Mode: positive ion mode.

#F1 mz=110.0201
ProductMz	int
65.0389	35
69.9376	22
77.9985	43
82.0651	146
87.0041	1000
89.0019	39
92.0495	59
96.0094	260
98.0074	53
Reads as magnesium adduct ion (MgC2H4N3O+). A better scan would help confirm this. It comes off at 91 s.

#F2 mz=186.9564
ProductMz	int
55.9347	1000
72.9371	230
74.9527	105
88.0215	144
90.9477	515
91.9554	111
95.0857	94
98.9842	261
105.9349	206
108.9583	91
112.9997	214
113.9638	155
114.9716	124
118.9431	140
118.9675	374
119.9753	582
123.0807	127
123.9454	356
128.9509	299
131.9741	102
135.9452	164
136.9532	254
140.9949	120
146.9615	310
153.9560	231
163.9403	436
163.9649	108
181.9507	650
Likely inorganic or metal-containing ion. It comes off at 106 s.

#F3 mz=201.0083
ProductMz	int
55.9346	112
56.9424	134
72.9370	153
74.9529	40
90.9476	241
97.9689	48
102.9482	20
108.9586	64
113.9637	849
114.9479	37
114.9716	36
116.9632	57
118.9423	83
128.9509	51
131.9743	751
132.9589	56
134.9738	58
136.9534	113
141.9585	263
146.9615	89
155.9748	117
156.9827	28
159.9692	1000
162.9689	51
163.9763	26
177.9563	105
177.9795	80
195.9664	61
Likely inorganic or metal-containing ion. It comes off at 87 s.

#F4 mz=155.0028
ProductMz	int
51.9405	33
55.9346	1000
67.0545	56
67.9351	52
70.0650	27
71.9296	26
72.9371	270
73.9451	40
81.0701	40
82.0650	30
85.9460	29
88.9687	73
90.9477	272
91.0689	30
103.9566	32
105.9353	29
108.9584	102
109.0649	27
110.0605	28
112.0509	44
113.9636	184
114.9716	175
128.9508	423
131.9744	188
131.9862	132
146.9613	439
Likely inorganic or metal-containing ion. It comes off at 85 s.

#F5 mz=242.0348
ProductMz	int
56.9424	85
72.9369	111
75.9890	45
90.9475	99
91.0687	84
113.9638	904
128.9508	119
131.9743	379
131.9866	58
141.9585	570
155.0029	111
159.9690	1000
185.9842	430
Likely inorganic or metal-containing ion. It comes off at 88 s.

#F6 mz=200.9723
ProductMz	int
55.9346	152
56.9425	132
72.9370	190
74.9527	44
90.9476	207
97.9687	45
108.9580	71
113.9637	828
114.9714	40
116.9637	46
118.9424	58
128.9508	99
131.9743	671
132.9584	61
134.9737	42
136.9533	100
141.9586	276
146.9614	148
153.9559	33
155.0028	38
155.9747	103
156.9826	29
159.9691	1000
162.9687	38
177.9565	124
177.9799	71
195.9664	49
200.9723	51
Likely inorganic or metal-containing ion. It comes off at 90 s.

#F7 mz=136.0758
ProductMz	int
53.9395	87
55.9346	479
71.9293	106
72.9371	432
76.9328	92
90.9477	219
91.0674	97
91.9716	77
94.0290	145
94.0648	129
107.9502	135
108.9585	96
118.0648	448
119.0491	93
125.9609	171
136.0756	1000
Ion formula probably C8H10NO+. It comes off at 96 s.

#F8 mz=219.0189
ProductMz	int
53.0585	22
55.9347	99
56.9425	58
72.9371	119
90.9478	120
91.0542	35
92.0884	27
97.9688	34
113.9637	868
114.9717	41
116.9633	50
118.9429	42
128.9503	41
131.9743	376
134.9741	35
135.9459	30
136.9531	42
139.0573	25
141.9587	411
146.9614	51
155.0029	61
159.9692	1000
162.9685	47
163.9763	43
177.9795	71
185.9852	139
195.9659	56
Likely inorganic or metal-containing ion. It comes off at 92 s.

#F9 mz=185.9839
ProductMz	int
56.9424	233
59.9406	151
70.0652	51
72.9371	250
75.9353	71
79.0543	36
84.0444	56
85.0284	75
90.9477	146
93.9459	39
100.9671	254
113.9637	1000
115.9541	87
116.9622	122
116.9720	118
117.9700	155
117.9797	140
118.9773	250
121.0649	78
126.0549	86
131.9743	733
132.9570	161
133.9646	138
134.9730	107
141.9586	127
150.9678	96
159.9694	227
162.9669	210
Likely inorganic or metal-containing ion. It comes off at 93 s.

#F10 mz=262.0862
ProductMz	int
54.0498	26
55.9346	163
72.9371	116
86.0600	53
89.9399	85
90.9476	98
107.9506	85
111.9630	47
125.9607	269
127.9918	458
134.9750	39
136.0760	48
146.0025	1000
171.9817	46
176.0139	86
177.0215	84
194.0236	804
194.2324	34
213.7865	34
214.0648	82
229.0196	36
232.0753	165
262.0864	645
Reads as iron adduct ion (FeC10H22O4+). It comes off at 112 s.

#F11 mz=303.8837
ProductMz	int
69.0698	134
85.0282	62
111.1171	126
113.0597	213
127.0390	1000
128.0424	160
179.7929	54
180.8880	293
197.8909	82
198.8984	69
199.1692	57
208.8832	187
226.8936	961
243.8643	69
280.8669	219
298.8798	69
Likely inorganic or metal-containing ion. A better scan would help confirm this. It comes off at 100 s.

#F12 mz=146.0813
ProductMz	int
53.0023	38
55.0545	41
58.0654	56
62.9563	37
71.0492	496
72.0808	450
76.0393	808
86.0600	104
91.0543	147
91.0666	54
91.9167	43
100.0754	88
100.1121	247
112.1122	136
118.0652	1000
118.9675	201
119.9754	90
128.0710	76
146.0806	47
Composition C6H12NO3+; not identified further. Likely class: Carboxylic acids and derivatives. It comes off at 111 s.
Peaks: 146.0806 C6H12NO3+ precursor; 128.0710 C6H10NO2+ (H2O lost); 100.0754 C5H10NO+ (CH2O2 lost); 86.0600 C4H8NO+ (C2H4O2 lost); 76.0393 C2H6NO2+ (C4H6O lost); 72.0808 C4H10N+ (C2H2O3 lost); 71.0492 C4H7O+ (C2H5NO2 lost); 58.0654 C3H8N+ (C3H4O3 lost); 55.0545 C4H7+ (C2H5NO3 lost)

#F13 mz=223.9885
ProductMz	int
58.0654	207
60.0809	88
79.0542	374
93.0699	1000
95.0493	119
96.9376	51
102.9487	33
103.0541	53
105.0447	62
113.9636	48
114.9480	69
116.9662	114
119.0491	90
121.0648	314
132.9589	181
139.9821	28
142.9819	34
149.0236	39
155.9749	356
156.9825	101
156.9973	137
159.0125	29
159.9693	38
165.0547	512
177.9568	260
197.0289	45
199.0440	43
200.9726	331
Unknown. It comes off at 94 s.

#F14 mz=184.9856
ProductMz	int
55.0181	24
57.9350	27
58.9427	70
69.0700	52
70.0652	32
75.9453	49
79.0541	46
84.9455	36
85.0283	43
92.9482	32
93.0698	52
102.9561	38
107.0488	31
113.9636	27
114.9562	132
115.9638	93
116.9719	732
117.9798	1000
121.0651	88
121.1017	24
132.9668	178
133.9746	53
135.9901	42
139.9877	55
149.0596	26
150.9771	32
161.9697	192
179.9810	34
Likely inorganic or metal-containing ion. It comes off at 89 s.

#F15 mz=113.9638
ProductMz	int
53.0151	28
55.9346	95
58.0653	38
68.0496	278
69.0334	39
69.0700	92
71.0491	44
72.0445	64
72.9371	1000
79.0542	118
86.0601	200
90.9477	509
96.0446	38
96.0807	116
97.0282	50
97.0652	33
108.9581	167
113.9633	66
Reads as iron adduct ion (FeC2H4NO+). It comes off at 97 s.

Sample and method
Organism or sample type: Mus musculus
Instrument: Q Exactive
Material: blood serum
Extract: 70% methanol
Project: BAAT knockout mouse metabolome
